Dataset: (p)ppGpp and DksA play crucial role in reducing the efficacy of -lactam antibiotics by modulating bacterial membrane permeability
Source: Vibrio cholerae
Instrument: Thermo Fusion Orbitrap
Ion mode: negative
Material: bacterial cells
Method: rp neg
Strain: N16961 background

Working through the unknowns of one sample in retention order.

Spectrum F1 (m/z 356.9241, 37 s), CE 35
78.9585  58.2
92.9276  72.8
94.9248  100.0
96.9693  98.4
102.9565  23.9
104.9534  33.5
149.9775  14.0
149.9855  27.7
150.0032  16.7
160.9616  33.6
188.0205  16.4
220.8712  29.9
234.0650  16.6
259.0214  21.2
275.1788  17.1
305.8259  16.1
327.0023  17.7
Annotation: Likely inorganic or metal-containing ion.

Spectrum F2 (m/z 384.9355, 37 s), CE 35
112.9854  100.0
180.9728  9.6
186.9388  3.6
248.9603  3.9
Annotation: Likely salt cluster ion: C6O6F9Na2-.

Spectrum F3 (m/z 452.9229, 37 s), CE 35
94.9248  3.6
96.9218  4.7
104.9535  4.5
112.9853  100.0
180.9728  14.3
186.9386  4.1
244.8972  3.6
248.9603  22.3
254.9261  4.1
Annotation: Likely inorganic or metal-containing ion.

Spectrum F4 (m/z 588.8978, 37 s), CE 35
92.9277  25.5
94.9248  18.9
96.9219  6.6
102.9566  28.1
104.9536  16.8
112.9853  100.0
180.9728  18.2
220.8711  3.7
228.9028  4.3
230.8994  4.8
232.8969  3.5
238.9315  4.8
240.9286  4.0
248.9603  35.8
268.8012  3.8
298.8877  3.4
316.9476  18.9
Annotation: Likely inorganic or metal-containing ion.

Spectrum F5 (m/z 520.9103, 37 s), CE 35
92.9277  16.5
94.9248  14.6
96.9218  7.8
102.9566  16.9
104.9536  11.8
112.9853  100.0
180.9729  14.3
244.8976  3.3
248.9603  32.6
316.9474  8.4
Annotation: Likely inorganic or metal-containing ion.

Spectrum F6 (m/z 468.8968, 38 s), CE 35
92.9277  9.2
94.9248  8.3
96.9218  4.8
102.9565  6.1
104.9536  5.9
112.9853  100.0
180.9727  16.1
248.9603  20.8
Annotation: Likely inorganic or metal-containing ion.

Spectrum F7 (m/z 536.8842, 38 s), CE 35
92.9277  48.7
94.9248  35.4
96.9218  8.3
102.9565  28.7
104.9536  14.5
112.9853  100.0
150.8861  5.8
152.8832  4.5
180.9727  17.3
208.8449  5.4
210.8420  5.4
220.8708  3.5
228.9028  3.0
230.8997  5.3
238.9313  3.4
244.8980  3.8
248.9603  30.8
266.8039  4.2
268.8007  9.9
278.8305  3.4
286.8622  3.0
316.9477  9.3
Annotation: Likely inorganic or metal-containing ion.

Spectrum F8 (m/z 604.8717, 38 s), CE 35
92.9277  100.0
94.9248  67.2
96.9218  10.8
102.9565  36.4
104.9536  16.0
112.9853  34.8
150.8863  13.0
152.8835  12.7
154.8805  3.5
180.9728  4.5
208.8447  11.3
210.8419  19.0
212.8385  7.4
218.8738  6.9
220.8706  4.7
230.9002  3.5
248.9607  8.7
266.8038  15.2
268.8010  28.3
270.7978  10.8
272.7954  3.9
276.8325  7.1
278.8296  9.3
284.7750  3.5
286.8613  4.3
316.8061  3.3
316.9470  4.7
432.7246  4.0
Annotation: Likely inorganic or metal-containing ion.
